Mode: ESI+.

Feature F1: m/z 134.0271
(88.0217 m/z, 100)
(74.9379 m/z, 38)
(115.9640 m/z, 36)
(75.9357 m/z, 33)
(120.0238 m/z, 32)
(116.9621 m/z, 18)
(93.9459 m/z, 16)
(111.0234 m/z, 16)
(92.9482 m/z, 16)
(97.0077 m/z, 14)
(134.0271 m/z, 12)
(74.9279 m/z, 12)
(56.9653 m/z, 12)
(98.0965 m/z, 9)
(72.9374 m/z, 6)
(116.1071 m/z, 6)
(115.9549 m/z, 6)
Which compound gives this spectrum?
Tentatively Thiazolidine-4-carboxylic acid, O=C(O)C1CSCN1 (C4H7NO2S, [M+H]+). Some main peaks are unassigned, so the spectrum may be mixed. RT = 17 s

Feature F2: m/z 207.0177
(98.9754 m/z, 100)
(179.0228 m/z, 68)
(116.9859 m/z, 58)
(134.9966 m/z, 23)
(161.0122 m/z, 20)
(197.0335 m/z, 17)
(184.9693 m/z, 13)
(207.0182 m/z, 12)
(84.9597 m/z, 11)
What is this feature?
Likely calcium adduct ion: CaC5H11O6+. Confidence 0.91. RT = 16 s

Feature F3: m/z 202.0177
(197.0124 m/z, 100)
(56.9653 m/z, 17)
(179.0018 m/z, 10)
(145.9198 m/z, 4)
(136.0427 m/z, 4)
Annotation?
Likely calcium adduct ion: CaC9H8NO2+. Confidence 0.55. RT = 177 s

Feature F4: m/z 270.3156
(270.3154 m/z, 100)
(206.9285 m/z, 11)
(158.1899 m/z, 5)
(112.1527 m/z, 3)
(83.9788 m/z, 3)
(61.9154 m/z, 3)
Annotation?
Composition C18H40N+; not identified further. RT = 364 s

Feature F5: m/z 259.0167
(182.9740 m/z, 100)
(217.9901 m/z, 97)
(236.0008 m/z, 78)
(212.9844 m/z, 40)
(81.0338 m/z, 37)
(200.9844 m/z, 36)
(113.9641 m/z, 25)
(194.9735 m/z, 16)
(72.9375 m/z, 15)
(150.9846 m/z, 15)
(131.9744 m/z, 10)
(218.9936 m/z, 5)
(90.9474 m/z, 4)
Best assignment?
Likely inorganic or metal-containing ion. Confidence 0.80. RT = 178 s

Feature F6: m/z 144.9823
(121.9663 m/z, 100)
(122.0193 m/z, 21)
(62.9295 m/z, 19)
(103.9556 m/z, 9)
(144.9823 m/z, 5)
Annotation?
Likely inorganic or metal-containing ion. Confidence 0.80. RT = 400 s

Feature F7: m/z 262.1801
(262.1796 m/z, 100) "precursor"
(58.0657 m/z, 24) "C3H8N+"
(117.0444 m/z, 7)
(90.9777 m/z, 7)
(118.8331 m/z, 6)
Which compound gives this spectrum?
Ion formula probably C16H24NO2+. Confidence 0.72. RT = 204 s.
Ranked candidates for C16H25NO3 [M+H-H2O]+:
  0.28 Axomadol, COc1cccc(C2(O)CC(O)CCC2CN(C)C)c1
  0.72 not listed

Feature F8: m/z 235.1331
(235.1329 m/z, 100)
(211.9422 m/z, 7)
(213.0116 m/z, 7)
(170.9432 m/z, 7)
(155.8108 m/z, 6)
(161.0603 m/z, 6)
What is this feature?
Ion formula probably C14H19O3+. RT = 326 s

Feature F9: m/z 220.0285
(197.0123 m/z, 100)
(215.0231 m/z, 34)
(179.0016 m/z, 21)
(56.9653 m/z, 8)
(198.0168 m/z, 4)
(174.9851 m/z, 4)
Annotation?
Likely metal adduct ion. Confidence 0.87. RT = 177 s

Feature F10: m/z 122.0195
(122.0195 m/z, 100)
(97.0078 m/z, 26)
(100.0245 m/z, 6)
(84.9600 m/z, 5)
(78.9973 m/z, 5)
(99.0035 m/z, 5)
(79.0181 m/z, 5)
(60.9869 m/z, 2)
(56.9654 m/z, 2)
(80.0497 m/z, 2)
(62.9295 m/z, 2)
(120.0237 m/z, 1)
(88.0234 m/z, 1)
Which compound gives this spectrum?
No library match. Formula: undetermined. RT = 99 s

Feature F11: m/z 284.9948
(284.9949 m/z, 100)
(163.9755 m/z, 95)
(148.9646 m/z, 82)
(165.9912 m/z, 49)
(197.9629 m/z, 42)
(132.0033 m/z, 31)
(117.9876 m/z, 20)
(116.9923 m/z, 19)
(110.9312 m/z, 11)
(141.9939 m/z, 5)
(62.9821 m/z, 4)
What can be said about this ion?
Likely inorganic or metal-containing ion. Confidence 0.80. RT = 16 s

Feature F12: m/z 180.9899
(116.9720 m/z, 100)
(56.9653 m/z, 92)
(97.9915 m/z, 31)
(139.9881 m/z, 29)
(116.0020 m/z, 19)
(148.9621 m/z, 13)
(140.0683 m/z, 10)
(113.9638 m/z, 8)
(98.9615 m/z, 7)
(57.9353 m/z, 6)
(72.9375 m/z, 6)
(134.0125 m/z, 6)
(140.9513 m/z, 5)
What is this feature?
Likely inorganic or metal-containing ion. Confidence 0.80. RT = 324 s

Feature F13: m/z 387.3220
(115.0865 m/z, 100) "C5H11N2O+"
(70.0655 m/z, 24) "C4H8N+"
(369.3086 m/z, 11)
(351.3033 m/z, 6)
(116.0706 m/z, 6) "C5H10NO2+"
(186.0355 m/z, 5)
Annotation?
[M+H]+ of C21H42N2O4; a weak lead is 3-hydroxyhexadecanoyl ornithine, CCCCCCCCCCCCCC(O)CC(=O)NC(CCCN)C(=O)O or something close to it. Likely class: Carboxylic acids and derivatives. Confidence 0.56. RT = 330 s.
Ranked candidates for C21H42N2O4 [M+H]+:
  0.56 3-hydroxyhexadecanoyl ornithine, CCCCCCCCCCCCCC(O)CC(=O)NC(CCCN)C(=O)O
  0.44 not listed

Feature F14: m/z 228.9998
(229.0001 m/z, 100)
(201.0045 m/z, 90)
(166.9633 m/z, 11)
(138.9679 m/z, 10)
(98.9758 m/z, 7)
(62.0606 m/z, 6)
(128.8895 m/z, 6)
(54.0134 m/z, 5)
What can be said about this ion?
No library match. Formula: undetermined. Mass differences fit CO to 201.0045. RT = 17 s

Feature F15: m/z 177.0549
(149.0236 m/z, 100) "C8H5O3+ (C2H4 lost)"
(135.0444 m/z, 7) "C8H7O2+ (C2H2O lost)"
(150.0274 m/z, 6)
(88.0215 m/z, 5)
(127.8778 m/z, 5)
(57.0337 m/z, 4) "C3H5O+"
(88.9519 m/z, 4)
Which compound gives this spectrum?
[M+H-H2O]+ of C10H10O4, probably Monoethyl phthalate, CCOC(=O)c1ccccc1C(=O)O. Confidence 0.73. RT = 298 s.
Ranked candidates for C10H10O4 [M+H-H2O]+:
  0.73 Monoethyl phthalate, CCOC(=O)c1ccccc1C(=O)O
  0.27 not listed

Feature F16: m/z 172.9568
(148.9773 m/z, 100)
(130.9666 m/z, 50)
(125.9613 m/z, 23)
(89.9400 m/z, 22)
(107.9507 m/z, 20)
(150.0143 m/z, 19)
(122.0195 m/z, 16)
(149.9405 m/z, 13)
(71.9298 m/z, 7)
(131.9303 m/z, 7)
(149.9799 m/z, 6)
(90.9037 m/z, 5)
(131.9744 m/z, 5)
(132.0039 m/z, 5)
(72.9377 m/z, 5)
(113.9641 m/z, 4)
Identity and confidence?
Likely inorganic or metal-containing ion. Confidence 0.80. RT = 85 s

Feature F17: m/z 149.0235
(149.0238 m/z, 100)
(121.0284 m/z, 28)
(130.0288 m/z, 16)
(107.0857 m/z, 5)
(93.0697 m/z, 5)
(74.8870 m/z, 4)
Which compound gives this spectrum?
Composition C8H5O3+; not identified further. RT = 327 s

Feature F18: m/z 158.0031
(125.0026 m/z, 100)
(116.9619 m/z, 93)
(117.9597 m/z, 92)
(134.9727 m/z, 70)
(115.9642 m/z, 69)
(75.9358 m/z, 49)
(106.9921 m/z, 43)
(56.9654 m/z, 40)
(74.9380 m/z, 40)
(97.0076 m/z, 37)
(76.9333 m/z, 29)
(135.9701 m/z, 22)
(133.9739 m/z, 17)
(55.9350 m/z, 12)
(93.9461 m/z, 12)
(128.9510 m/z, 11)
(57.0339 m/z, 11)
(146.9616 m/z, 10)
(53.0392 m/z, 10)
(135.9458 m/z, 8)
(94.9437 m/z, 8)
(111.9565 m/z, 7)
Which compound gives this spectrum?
Likely inorganic or metal-containing ion. Confidence 0.80. RT = 24 s

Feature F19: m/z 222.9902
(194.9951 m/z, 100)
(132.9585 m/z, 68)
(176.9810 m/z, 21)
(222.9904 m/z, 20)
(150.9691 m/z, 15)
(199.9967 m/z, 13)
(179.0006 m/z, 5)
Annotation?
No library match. Formula candidates: C6H7O7S+ 0.24; C4H10NaO5P2+ 0.14. Mass differences fit CO to 194.9951. RT = 17 s

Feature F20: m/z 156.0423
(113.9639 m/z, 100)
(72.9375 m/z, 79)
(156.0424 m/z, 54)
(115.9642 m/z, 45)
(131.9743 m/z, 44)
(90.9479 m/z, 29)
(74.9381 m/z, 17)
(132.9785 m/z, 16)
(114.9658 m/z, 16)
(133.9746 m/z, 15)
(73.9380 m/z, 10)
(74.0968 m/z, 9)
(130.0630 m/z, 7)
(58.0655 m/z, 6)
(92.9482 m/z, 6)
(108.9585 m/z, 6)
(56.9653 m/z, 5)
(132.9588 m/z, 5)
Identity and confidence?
Likely inorganic or metal-containing ion. A better scan would help confirm this. Confidence 0.78. RT = 22 s

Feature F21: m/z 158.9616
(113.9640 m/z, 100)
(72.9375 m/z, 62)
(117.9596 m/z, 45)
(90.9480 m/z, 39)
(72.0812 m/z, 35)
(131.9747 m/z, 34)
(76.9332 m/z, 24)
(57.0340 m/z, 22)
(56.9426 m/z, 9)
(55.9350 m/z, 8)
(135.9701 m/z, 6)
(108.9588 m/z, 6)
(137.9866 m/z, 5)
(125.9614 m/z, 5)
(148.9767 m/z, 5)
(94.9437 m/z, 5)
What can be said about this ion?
Likely inorganic or metal-containing ion. Confidence 0.80. RT = 23 s

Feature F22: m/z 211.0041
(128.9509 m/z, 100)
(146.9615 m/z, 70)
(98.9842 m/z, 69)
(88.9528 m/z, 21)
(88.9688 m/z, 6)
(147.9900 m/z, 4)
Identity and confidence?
Likely inorganic or metal-containing ion. Confidence 0.80. RT = 374 s

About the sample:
Mass spectrometer: Q Exactive
Method: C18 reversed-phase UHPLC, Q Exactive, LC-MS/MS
Material: Sigma chemical standard mixture
Run type: standard
Dataset: ONR - Primary - Standards
Repository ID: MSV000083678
